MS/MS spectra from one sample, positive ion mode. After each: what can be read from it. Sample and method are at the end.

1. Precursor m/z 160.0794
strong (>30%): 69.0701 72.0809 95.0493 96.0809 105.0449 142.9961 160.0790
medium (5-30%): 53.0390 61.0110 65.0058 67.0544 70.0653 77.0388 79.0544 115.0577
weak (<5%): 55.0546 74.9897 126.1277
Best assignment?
Losses from the precursor: CH3NO to 115.0577. Fragment formulas: 96.0809 C6H10N+, 95.0493 C6H7O+. Tentatively 6-methylsulfinylhexanenitrile, C[S+]([O-])CCCCCC#N (C7H13NOS, [M+H]+). RT = 605 s CE 30.
Ranked candidates for C7H13NOS [M+H]+: 6-methylsulfinylhexanenitrile, C[S+]([O-])CCCCCC#N (0.52); 6-(methylthio)hexanenitrile oxide, CSCCCCCC#[N+][O-] (0.07); none of these (0.41)

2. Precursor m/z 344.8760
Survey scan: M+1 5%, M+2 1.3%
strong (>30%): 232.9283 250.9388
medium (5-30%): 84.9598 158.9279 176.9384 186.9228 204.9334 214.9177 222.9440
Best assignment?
Reads as inorganic or metal-containing ion. RT = 609 s CE 30.

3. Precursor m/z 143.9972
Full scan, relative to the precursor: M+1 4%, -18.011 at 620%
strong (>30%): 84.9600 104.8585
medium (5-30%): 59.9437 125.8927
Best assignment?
Reads as inorganic or metal-containing ion. RT = 609 s CE 30.

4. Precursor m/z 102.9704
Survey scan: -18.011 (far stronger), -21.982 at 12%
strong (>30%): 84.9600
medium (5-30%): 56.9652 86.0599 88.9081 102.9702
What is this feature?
Reads as inorganic or metal-containing ion. RT = 611 s CE 30.

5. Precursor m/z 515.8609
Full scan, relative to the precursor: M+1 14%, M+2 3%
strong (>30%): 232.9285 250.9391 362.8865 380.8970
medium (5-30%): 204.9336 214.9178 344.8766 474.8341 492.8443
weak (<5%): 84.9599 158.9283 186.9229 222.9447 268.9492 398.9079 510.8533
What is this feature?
Reads as inorganic or metal-containing ion. RT = 611 s CE 30.

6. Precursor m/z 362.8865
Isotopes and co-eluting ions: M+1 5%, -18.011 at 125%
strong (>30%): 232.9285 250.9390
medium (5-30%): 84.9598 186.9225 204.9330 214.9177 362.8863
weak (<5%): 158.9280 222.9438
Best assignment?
Reads as inorganic or metal-containing ion. RT = 609 s CE 30.

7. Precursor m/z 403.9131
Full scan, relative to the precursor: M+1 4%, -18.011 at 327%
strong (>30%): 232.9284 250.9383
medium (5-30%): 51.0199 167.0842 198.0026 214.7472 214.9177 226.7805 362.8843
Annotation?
Reads as inorganic or metal-containing ion. RT = 610 s CE 30.

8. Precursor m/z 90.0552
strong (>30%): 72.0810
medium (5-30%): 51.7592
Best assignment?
Tentative composition C3H8NO2+. A better scan would help confirm this. Some main peaks are unassigned, so the spectrum may be mixed. RT = 608 s CE 30.

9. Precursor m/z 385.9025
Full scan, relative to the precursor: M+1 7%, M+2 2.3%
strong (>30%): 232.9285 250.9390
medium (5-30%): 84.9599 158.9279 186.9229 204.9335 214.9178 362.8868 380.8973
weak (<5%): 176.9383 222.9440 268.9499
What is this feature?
Reads as inorganic or metal-containing ion. RT = 609 s CE 30.

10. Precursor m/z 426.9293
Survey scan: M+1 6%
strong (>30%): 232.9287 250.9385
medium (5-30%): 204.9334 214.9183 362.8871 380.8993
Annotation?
Reads as inorganic or metal-containing ion. RT = 611 s CE 30.

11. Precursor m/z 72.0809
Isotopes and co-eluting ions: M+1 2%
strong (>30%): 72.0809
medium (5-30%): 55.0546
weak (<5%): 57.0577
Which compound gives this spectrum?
Losses from the precursor: NH3 to 55.0546. Ion formula C4H10N+; adduct and structure open. Possibly formed in the source. RT = 608 s CE 30.

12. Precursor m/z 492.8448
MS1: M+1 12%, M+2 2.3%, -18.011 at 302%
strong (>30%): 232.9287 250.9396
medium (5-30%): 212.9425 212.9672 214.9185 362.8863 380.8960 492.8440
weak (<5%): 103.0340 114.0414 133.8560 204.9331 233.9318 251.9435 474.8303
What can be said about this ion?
Reads as inorganic or metal-containing ion. RT = 611 s CE 30.

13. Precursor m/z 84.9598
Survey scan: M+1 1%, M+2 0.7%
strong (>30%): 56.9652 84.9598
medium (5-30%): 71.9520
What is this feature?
Reads as inorganic or metal-containing ion. RT = 608 s CE 30.

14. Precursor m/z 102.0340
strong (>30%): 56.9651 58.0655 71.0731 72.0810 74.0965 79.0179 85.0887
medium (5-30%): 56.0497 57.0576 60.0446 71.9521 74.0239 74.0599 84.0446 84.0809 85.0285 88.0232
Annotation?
Unknown. RT = 611 s CE 30.

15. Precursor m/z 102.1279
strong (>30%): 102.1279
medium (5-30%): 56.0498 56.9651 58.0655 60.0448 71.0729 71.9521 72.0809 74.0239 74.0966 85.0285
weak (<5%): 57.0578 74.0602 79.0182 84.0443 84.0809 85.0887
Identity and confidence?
Losses from the precursor: C2H4 to 74.0966. Peaks explained: 74.0966 C4H12N+, 58.0655 C3H8N+. Tentatively Triethylamine, CCN(CC)CC (C6H15N, [M+H]+). The spectrum may be mixed. RT = 608 s CE 30.

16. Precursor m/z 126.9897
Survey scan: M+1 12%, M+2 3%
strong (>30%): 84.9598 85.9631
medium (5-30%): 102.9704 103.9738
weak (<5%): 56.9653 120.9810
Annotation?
Reads as inorganic or metal-containing ion. RT = 610 s CE 30.

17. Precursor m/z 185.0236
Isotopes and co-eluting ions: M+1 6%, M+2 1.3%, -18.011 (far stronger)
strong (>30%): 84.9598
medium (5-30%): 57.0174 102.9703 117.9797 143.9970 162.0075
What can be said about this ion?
Probably not a sample metabolite as such: calcium adduct ion, CaC5H9N2O3+. RT = 610 s CE 30.

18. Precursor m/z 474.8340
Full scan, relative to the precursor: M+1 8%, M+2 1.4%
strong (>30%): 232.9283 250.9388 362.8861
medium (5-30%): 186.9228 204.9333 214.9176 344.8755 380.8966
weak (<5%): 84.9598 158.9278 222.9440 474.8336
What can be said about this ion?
Reads as inorganic or metal-containing ion. RT = 610 s CE 30.

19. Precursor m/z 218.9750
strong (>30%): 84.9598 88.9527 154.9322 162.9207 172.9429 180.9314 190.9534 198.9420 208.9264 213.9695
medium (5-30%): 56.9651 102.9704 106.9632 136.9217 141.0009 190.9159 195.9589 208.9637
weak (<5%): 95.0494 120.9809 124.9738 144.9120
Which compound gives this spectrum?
Reads as inorganic or metal-containing ion. RT = 611 s CE 30.

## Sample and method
Source: Arabidopsis thaliana
Acquired on: Thermo Q Exactive HF hybrid Orbitrap
Material: plant tissue
Method: HILIC amide, positive mode
Study: Arabidopsis Nit1 knockout metabolomics
